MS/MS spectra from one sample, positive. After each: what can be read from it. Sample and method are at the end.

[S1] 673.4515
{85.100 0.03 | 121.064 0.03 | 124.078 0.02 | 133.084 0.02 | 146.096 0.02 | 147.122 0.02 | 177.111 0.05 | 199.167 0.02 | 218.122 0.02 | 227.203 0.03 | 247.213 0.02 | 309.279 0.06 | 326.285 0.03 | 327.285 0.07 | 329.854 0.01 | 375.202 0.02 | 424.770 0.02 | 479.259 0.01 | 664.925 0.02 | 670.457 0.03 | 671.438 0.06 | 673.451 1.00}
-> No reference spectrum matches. No formula scored well. Low-mass fragments fit 146.096 C10H12N+, 85.100 C6H13+. RT 389 s.

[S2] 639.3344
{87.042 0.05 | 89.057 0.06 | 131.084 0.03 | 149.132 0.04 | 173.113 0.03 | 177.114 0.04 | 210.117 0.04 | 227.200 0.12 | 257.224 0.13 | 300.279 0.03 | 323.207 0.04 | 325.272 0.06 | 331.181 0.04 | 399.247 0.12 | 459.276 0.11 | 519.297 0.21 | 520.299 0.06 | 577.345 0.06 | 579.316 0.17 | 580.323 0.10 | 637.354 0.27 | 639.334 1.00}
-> Ion formula probably C31H52NaO12+. This scan alone may not settle the call. RT 389 s.

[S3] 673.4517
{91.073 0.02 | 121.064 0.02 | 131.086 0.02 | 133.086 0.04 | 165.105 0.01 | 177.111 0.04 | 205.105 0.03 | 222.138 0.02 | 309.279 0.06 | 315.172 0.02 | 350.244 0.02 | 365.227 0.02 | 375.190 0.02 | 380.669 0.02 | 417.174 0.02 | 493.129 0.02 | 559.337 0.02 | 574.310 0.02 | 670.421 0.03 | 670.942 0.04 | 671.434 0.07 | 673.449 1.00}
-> Ion formula probably C36H65O11+. This scan alone may not settle the call. RT 390 s.

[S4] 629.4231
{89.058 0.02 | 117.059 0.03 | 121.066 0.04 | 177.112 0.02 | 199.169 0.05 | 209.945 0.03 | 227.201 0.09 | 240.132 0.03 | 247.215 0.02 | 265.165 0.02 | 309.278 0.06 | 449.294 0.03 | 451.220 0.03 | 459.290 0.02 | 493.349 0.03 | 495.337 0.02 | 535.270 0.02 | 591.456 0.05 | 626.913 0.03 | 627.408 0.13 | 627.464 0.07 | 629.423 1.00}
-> Ion formula probably C34H61O10+. This scan alone may not settle the call. RT 391 s.

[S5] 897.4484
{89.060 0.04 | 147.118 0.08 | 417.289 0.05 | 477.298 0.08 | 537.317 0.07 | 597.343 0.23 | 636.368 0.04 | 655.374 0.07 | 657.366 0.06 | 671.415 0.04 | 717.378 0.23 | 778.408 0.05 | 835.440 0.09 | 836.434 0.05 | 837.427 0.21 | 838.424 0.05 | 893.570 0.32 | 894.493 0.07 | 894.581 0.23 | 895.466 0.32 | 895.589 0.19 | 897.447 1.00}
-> Ion formula probably C43H70NaO18+. This scan alone may not settle the call. RT 391 s.

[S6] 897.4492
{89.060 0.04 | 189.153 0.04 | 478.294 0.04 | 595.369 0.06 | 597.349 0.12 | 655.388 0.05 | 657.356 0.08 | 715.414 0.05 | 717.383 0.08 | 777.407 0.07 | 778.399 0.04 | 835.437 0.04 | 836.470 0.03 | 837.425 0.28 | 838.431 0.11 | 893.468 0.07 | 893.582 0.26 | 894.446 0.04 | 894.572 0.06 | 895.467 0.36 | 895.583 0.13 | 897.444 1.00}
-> Ion formula probably C43H70NaO18+. This scan alone may not settle the call. RT 392 s.

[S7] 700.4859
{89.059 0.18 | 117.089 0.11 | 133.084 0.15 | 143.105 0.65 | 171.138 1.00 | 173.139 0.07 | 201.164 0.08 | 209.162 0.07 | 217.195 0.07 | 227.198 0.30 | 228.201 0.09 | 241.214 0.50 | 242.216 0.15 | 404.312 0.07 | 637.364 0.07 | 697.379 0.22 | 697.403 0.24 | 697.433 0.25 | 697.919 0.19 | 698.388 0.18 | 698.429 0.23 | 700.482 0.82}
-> Ion formula probably C34H70NO13+. RT 392 s.
Assigned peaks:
700.482 = precursor
241.214 = C15H29O2+
217.195 = C16H25+
201.164 = C15H21+
171.138 = C10H19O2+
143.105 = C8H15O2+
89.059 = C4H9O2+
Possible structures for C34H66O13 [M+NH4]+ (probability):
CCCCCCCC(=O)OCCOCCOCCOCCOCCOCCOCCOCCOCCOCCOC(=O)CCCCC 0.19
CCCCCC(=O)OCCOCCOCCOCCOCCOCCOCCOCCOCCOCCOC(=O)C(CC)CCCC 0.13
something else 0.68

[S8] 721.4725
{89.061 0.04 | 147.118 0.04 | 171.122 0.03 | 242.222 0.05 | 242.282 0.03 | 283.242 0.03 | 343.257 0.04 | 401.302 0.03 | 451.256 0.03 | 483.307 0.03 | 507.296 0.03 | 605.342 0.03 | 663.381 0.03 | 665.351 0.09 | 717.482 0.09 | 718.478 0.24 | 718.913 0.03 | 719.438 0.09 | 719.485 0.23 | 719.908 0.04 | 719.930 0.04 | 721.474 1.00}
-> Ion formula probably C39H71NaO8P+. This ion alone may not settle the call. RT 392 s.

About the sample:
Organism: Homo sapiens
Acquired on: maXis impact HD
Method: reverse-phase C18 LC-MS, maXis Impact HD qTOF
Extract: 90% ethanol-water
Material: stool (fecal swab)
Title: American Gut Phase 1 - Metabolomics
Keywords: human, stool, fecal, metabolome
MassIVE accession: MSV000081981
